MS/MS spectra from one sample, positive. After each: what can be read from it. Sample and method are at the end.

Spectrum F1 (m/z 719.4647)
**over 25%** 599.5021 [C37H68NaO4+], 600.5087, 621.4840 [C39H66NaO4+ (H3PO4 lost)], 622.4902, 719.4643 [C39H69NaO8P+ (precursor)]
**5 to 25%** 95.0544, 120.9387, 263.2224 [C14H31O4+], 439.2148, 601.5151, 623.4907
**up to 5%** 109.0720, 123.0888, 163.1263, 457.2292
A weak lead: PA 36:4, C39H69O8P, [M+Na]+. tR 6.4 min.

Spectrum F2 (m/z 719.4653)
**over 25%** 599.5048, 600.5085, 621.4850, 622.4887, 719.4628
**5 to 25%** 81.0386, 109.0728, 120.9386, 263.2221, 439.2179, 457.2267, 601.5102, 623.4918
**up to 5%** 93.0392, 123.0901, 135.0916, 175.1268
A weak lead: PA 36:4, C39H69O8P, [M+Na]+. tR 6.4 min.

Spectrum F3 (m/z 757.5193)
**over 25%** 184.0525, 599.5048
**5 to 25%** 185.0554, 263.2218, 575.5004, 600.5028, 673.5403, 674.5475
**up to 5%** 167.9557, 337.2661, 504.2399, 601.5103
Tentative composition C41H75NO9P+. What was isolated is the M+1 isotope of that ion. tR 6.9 min.

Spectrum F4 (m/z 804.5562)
**over 25%** 146.9576, 599.5028, 621.4850, 622.4882, 745.4808 [C41H71NaO8P+ (C3H9N lost)], 746.4834, 804.5560 [C44H80NNaO8P+ (precursor)]
**5 to 25%** 86.0653, 465.2333, 600.5066, 623.4933, 747.4888
Tentative composition C44H80NNaO8P+. This scan alone may not settle the call. tR 7.1 min.

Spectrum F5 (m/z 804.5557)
**over 25%** 146.9578, 599.5022, 621.4854, 622.4883, 745.4811 [C41H71NaO8P+ (C3H9N lost)], 746.4855, 804.5552 [C44H80NNaO8P+ (precursor)]
**5 to 25%** 86.0648, 465.2334, 600.5067 [C33H72NNaO4P+], 623.4921, 747.4893
Tentative composition C44H80NNaO8P+. This scan alone may not settle the call. tR 7.1 min.

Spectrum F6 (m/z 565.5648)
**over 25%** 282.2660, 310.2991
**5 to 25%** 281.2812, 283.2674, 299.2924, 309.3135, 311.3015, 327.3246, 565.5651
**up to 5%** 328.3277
Tentative formulas, best first: C36H73N2O2+ (score 0.10, explains 48%). tR 7.3 min.

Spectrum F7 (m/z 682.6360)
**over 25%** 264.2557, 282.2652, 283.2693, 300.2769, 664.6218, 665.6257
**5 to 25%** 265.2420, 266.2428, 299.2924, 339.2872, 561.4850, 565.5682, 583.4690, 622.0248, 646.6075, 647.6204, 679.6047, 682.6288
Tentative composition C42H84NO5+. tR 7.3 min.

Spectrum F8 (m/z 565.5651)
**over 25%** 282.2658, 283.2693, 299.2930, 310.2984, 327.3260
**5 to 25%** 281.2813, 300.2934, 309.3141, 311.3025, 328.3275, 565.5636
Tentative formulas, best first: C36H73N2O2+ (score 0.12, explains 54%). tR 7.4 min.

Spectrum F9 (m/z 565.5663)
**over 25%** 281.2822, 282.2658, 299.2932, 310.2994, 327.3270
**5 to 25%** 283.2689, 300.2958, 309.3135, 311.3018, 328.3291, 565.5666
Tentative formulas, best first: C36H73N2O2+ (score 0.39, explains 60%). tR 7.4 min.

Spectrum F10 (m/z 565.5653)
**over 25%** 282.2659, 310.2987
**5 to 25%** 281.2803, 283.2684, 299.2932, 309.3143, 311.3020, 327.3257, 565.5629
Tentative formulas, best first: C36H73N2O2+ (score 0.11, explains 61%). tR 7.4 min.

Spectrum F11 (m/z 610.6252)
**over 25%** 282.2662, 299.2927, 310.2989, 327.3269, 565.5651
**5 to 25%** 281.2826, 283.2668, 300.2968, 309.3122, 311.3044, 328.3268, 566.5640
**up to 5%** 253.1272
Tentative formulas, best first: C38H80N3O2+ (score 0.41, explains 76%). Neutral losses: C2H7N to 565.5651. tR 7.4 min.

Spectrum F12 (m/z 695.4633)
**over 25%** 120.9387, 575.5018 [C35H68NaO4+], 597.4847 [C37H66NaO4+ (H3PO4 lost)], 599.4987 [C37H68NaO4+ (HO4P lost)], 695.4625 [C37H69NaO8P+ (precursor)]
**5 to 25%** 109.0760, 123.0916, 135.0907, 147.0930, 263.2206 [C14H31O4+], 337.2659, 576.5021, 577.5114, 598.4874, 600.5211, 601.5187, 693.3380, 693.4650
Probably PA 34:2, C37H69O8P, as [M+Na]+. This scan alone may not settle the call. tR 7.6 min.

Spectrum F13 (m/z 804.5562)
**over 25%** 146.9572, 599.5047 [C39H67O4+], 621.4846, 622.4854, 745.4806 [C41H71NaO8P+ (C3H9N lost)], 746.4856 [C41H72NaO8P+•], 804.5558 [C44H80NNaO8P+ (precursor)]
**5 to 25%** 86.0656, 263.2234, 575.4980, 600.4996 [C38H66NO4+], 601.5063, 623.4926, 717.4486 [C39H67NaO8P+ (C5H13N lost)], 747.4996
**up to 5%** 164.9730, 718.4551, 765.4369
Tentative composition C44H80NNaO8P+. This scan alone may not settle the call. tR 7.6 min.

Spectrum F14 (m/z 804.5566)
**over 25%** 146.9579, 599.5044 [C39H67O4+], 621.4835, 622.4901 [C35H70NNaO4P+], 745.4816 [C41H71NaO8P+ (C3H9N lost)], 746.4858, 804.5555 [C44H80NNaO8P+ (precursor)]
**5 to 25%** 86.0642, 164.9703 [C5H3NaO3P+], 465.2338, 600.5059, 623.4853, 717.4433 [C39H67NaO8P+ (C5H13N lost)], 747.4899, 765.4476, 766.4554
**up to 5%** 263.2217 [C14H31O4+], 575.5032
A weak lead: PC 36:4, C44H80NO8P, [M+Na]+. This scan alone may not settle the call. tR 7.7 min.

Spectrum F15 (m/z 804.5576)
**over 25%** 146.9577, 599.5037, 621.4849, 622.4872, 745.4858, 746.4844 [C41H72NaO8P+•], 804.5541 [C44H80NNaO8P+ (precursor)]
**5 to 25%** 86.0641, 465.2306, 600.5061, 623.4917, 717.4406, 747.4897, 765.4470
**up to 5%** 147.9614, 164.9711 [C5H3NaO3P+], 263.2234, 767.4594
Tentative composition C44H80NNaO8P+. This scan alone may not settle the call. tR 7.7 min.

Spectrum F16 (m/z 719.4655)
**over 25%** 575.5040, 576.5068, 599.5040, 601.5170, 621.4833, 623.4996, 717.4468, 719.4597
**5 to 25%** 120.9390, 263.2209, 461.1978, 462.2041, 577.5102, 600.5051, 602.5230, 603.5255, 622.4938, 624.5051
Probably PA 36:4, C39H69O8P, as [M+Na]+. tR 7.7 min.

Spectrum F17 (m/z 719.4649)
**over 25%** 120.9386, 461.1969, 575.5025, 576.5035, 599.5019 [C37H68NaO4+], 601.5176, 621.4833 [C39H66NaO4+ (H3PO4 lost)], 622.4907 [C39H67NaO4+•], 623.5005 [C39H68NaO4+ (HO4P lost)], 624.5051, 717.4455, 719.4584 [C39H69NaO8P+ (precursor)]
**5 to 25%** 81.0381, 263.2208 [C14H31O4+], 437.1930, 600.5083, 602.5198, 603.5276
Probably PA 36:4, C39H69O8P, as [M+Na]+. tR 7.7 min.

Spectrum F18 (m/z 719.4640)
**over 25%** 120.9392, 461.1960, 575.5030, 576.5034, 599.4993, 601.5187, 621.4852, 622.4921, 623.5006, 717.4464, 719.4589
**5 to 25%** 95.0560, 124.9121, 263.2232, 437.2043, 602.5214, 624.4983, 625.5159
Tentative composition C39H69NaO8P+. This scan alone may not settle the call. tR 7.8 min.

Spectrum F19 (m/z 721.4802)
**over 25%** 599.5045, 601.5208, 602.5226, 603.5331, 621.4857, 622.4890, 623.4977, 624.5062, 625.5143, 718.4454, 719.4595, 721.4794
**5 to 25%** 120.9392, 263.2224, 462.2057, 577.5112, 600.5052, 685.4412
Tentative composition C39H71NaO8P+. tR 7.8 min.

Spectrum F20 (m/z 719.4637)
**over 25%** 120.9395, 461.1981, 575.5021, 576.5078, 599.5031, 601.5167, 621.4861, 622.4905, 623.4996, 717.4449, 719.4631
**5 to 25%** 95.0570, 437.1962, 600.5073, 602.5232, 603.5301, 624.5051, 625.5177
Tentative composition C39H69NaO8P+. tR 7.8 min.

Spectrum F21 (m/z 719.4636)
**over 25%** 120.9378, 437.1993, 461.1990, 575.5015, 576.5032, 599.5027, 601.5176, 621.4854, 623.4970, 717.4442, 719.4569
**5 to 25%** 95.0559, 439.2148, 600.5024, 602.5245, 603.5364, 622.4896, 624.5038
Tentative composition C39H69NaO8P+. tR 7.9 min.

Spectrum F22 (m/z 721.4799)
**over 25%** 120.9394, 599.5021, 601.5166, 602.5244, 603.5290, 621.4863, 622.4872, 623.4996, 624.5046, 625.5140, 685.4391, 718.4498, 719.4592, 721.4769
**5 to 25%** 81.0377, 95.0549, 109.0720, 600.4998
Tentative composition C39H71NaO8P+. tR 7.9 min.

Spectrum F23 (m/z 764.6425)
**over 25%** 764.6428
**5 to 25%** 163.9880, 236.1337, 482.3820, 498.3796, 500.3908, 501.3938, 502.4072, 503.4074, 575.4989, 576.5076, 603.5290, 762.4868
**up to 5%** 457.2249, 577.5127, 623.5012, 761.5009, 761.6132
No annotation. tR 7.9 min.

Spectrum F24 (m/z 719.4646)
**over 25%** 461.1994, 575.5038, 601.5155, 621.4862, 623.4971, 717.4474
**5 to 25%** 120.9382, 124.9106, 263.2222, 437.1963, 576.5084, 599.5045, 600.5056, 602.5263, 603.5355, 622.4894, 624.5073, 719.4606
Tentative composition C39H69NaO8P+. tR 7.9 min.

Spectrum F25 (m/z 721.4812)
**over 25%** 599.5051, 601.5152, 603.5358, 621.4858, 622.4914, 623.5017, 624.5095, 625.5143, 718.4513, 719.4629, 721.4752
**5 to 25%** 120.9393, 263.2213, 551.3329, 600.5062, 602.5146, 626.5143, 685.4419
Tentative composition C39H71NaO8P+. tR 8.0 min.

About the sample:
Sample origin: Aphroditeola olida
Instrument: impact HD
Study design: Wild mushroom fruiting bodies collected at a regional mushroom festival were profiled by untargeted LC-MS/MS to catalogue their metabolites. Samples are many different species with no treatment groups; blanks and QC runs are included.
Run details: setting: wild collected, mushroom festival, rural; material: mushroom fruiting body tissue; extract: methanol
Data set: Mount Pisgah Mushrooms 2019 Samples
Tags: Mushrooms, Mount Pisgah
